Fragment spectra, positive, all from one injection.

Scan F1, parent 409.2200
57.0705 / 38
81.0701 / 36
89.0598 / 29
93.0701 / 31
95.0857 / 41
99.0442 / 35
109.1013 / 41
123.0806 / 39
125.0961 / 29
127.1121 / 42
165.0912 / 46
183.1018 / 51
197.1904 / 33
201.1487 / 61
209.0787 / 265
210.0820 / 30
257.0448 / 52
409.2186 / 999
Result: Ion formula probably C20H34NaO7+. Observed at 3.7 min.

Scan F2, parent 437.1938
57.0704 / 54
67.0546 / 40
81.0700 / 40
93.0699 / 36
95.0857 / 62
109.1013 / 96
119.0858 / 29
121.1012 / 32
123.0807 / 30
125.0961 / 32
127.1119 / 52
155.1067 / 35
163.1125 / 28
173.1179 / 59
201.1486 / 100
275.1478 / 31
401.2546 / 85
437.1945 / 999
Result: Likely formula C21H34O7 ([M+K]+, ion C21H34KO7+). This scan alone may not settle the call. Observed at 3.6 min.

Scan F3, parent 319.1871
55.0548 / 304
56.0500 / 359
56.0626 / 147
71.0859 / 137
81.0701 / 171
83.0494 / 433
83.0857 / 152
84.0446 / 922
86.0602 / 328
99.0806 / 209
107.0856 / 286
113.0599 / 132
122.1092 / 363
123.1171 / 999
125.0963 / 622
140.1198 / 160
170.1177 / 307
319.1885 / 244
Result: Likely formula C17H28O4 ([M+Na]+, ion C17H28NaO4+). This scan alone may not settle the call. Observed at 3.7 min.

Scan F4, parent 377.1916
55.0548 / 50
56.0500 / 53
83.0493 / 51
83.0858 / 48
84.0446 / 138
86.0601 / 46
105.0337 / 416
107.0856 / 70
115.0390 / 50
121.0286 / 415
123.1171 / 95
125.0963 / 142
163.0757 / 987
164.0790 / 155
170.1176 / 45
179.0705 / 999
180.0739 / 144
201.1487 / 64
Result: Fragments with one fitting formula: 123.1171 C9H15+, 107.0856 C8H11+, 84.0446 C4H6NO+, 56.0500 C3H6N+, 55.0548 C4H7+. Observed at 3.7 min.

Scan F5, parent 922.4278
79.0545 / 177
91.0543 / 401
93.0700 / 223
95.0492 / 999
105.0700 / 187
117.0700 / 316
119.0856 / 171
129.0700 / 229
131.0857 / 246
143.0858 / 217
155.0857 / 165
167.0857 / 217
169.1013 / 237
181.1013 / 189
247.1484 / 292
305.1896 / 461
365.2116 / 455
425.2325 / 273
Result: Fragments with one fitting formula: 169.1013 C13H13+, 143.0858 C11H11+, 131.0857 C10H11+, 129.0700 C10H9+, 117.0700 C9H9+, 105.0700 C8H9+, 93.0700 C7H9+, 91.0543 C7H7+. Often a marker: 91.0543 (benzyl or tropylium); isomers are possible. Observed at 3.6 min.

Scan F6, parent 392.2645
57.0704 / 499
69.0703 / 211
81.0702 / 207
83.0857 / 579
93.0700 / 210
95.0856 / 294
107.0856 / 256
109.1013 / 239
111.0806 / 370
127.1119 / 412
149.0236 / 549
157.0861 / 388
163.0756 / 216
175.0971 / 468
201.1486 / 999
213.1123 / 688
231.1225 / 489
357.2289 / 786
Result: Mass differences fit H2O + NH3 to 357.2289. Ion formula probably C19H38NO7+. Observed at 3.7 min.

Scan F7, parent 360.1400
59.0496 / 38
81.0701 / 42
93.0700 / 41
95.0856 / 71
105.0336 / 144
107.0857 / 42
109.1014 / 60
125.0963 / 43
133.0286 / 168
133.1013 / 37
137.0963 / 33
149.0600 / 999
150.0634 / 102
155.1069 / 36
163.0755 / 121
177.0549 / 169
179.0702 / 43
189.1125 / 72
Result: Fragments with one fitting formula: 109.1014 C8H13+, 95.0856 C7H11+. Tentative formulas, best first: C14H22N3O8+ 0.30. Observed at 3.6 min.

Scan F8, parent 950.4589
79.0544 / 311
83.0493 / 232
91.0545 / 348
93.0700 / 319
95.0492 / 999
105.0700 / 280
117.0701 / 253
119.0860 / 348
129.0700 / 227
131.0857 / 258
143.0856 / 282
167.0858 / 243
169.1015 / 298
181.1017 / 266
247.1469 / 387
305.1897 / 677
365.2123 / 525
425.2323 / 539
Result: Fragments with one fitting formula: 169.1015 C13H13+, 143.0856 C11H11+, 131.0857 C10H11+, 119.0860 C9H11+, 105.0700 C8H9+, 93.0700 C7H9+, 91.0545 C7H7+, 79.0544 C6H7+. Often a marker: 91.0545 (benzyl or tropylium); isomers are possible. Observed at 3.6 min.

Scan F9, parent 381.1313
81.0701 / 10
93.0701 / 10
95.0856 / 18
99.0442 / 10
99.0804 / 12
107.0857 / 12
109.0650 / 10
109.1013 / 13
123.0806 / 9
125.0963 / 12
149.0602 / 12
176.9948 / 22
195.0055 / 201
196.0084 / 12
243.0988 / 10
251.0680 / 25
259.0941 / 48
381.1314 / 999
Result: Likely formula C20H22O6 ([M+Na]+, ion C20H22NaO6+). Observed at 3.7 min.

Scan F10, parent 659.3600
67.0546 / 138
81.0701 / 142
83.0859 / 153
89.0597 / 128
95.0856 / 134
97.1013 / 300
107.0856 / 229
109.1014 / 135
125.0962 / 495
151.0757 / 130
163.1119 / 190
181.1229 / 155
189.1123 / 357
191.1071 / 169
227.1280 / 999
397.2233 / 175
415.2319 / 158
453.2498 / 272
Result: Fragments with one fitting formula: 109.1014 C8H13+, 107.0856 C8H11+, 97.1013 C7H13+, 95.0856 C7H11+, 89.0597 C4H9O2+, 83.0859 C6H11+, 81.0701 C6H9+, 67.0546 C5H7+. Tentative formulas, best first: C40H51O8+ 0.09. Observed at 3.6 min.

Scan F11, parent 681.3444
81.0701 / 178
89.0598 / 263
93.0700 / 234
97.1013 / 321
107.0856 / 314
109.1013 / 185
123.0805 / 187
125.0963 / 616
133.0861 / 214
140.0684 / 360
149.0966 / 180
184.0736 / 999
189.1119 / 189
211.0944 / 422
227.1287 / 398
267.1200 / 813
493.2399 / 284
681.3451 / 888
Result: Fragments with one fitting formula: 109.1013 C8H13+, 107.0856 C8H11+, 97.1013 C7H13+, 93.0700 C7H9+, 89.0598 C4H9O2+, 81.0701 C6H9+. Often a marker: 89.0598 (polyethylene glycol unit); isomers are possible. Observed at 3.6 min.

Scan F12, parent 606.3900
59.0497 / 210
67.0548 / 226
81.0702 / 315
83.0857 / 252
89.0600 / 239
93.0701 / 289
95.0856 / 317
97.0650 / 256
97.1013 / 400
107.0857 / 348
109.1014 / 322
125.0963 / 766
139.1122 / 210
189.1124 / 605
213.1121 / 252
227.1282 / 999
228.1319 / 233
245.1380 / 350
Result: Fragments with one fitting formula: 109.1014 C8H13+, 107.0857 C8H11+, 97.1013 C7H13+, 95.0856 C7H11+, 93.0701 C7H9+, 89.0600 C4H9O2+, 83.0857 C6H11+, 81.0702 C6H9+. Often a marker: 89.0600 (polyethylene glycol unit); isomers are possible. Observed at 3.7 min.

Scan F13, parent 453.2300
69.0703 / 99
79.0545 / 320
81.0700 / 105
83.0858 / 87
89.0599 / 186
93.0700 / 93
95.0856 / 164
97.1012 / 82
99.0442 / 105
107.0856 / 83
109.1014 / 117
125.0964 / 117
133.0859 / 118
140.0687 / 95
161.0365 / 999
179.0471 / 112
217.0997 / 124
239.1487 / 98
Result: Fragments with one fitting formula: 109.1014 C8H13+, 95.0856 C7H11+, 93.0700 C7H9+, 89.0599 C4H9O2+, 83.0858 C6H11+, 81.0700 C6H9+, 79.0545 C6H7+, 69.0703 C5H9+. Often a marker: 89.0599 (polyethylene glycol unit); isomers are possible. Observed at 3.6 min.

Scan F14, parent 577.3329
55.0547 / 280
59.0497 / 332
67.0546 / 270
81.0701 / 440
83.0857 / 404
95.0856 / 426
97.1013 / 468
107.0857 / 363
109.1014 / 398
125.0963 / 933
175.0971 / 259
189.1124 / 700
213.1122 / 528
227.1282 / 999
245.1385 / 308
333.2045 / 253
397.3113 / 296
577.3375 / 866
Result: Ion formula probably C30H50NaO9+. Another ion of the same compound would help confirm this. Observed at 3.6 min.

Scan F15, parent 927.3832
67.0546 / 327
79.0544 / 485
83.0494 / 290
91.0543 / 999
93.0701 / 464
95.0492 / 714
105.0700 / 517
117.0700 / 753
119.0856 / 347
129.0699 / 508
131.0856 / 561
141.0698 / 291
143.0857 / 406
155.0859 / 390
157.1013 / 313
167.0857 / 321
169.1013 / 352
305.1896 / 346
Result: Fragments with one fitting formula: 143.0857 C11H11+, 131.0856 C10H11+, 129.0699 C10H9+, 117.0700 C9H9+, 105.0700 C8H9+, 93.0701 C7H9+, 91.0543 C7H7+, 79.0544 C6H7+. Often a marker: 91.0543 (benzyl or tropylium); isomers are possible. Observed at 3.6 min.

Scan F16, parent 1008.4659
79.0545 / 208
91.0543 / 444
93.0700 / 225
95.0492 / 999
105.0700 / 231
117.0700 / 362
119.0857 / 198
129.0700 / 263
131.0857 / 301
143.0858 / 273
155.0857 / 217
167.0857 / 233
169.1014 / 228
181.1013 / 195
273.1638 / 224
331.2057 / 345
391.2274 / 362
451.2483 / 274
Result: Fragments with one fitting formula: 169.1014 C13H13+, 143.0858 C11H11+, 131.0857 C10H11+, 129.0700 C10H9+, 117.0700 C9H9+, 105.0700 C8H9+, 93.0700 C7H9+, 91.0543 C7H7+. Often a marker: 91.0543 (benzyl or tropylium); isomers are possible. Observed at 3.7 min.

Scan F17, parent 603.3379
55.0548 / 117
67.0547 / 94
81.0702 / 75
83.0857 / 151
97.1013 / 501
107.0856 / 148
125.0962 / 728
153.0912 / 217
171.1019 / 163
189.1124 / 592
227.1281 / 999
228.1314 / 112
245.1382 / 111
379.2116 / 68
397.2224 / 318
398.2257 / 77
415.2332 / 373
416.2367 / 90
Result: Ion formula probably C30H51O12+. Observed at 3.6 min.

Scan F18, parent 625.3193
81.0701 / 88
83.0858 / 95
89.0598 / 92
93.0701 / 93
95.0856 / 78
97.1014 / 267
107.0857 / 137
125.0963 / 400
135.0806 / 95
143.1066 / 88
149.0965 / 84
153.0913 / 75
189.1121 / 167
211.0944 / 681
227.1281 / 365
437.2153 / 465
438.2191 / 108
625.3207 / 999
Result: Ion formula probably C30H50NaO12+. Observed at 3.6 min.

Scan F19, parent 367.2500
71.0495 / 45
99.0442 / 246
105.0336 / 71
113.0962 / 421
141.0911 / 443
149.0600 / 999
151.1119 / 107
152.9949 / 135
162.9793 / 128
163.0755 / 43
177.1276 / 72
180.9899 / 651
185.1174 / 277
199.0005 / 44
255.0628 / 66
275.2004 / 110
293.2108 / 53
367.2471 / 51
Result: Likely formula C21H34O5 ([M+H]+, ion C21H35O5+). This scan alone may not settle the call. Observed at 3.7 min.

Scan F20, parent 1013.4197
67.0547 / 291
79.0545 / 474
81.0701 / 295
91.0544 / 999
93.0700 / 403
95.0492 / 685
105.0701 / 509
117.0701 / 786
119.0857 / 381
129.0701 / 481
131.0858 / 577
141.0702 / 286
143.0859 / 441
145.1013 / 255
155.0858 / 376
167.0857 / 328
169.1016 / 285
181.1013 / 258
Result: Fragments with one fitting formula: 143.0859 C11H11+, 131.0858 C10H11+, 129.0701 C10H9+, 117.0701 C9H9+, 105.0701 C8H9+, 93.0700 C7H9+, 91.0544 C7H7+, 79.0545 C6H7+. Often a marker: 91.0544 (benzyl or tropylium); isomers are possible. Observed at 3.7 min.

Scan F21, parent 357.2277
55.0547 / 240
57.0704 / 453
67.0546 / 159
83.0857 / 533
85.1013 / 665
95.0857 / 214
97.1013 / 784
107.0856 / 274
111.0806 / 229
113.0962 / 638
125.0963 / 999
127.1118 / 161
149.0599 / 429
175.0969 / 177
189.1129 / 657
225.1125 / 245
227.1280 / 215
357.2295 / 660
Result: Ion formula probably C19H33O6+. This spectrum alone may not be enough to confirm it. Observed at 3.6 min.

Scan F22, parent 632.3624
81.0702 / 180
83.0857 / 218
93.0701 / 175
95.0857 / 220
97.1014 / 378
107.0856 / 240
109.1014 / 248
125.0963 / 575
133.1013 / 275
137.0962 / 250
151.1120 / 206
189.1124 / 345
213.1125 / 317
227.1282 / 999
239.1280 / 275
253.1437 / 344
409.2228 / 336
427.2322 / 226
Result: Fragments with one fitting formula: 133.1013 C10H13+, 109.1014 C8H13+, 107.0856 C8H11+, 97.1014 C7H13+, 95.0857 C7H11+, 93.0701 C7H9+, 83.0857 C6H11+, 81.0702 C6H9+. Tentative formulas, best first: C31H54NO12+ 0.16. Observed at 3.7 min.

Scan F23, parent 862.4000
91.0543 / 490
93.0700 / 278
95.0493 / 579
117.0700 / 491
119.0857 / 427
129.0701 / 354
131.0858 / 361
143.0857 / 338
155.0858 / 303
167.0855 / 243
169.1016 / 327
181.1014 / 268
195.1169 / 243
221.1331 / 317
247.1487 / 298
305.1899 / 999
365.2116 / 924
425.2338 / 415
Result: Fragments with one fitting formula: 169.1016 C13H13+, 155.0858 C12H11+, 143.0857 C11H11+, 131.0858 C10H11+, 129.0701 C10H9+, 119.0857 C9H11+, 117.0700 C9H9+, 91.0543 C7H7+. Often a marker: 91.0543 (benzyl or tropylium); isomers are possible. Observed at 3.6 min.

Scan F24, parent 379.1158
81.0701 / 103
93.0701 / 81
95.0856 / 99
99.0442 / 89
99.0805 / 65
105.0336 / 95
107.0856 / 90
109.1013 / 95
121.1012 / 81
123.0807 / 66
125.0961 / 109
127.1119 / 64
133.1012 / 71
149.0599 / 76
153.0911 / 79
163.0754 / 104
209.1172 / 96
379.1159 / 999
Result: Likely formula C20H20O6 ([M+Na]+, ion C20H20NaO6+). This scan alone may not settle the call. Observed at 3.6 min.
Ranked candidates for C20H20O6 [M+Na]+: 0.12 Pluviatilol, COc1cc(C2OCC3C(c4ccc5c(c4)OCO5)OCC23)ccc1O; 0.88 other

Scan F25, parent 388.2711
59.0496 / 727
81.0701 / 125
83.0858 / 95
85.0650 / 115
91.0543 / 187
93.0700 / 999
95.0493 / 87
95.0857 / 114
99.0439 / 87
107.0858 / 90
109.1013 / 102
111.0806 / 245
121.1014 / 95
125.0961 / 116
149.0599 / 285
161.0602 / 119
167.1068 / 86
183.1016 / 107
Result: Likely formula C20H34O6 ([M+NH4]+, ion C20H38NO6+). Observed at 3.6 min.

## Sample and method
Source: Homo sapiens
MS platform: Q Exactive
Material: arm skin swab
Time: day 1
Extract: ethanol-water (9:1)
Method: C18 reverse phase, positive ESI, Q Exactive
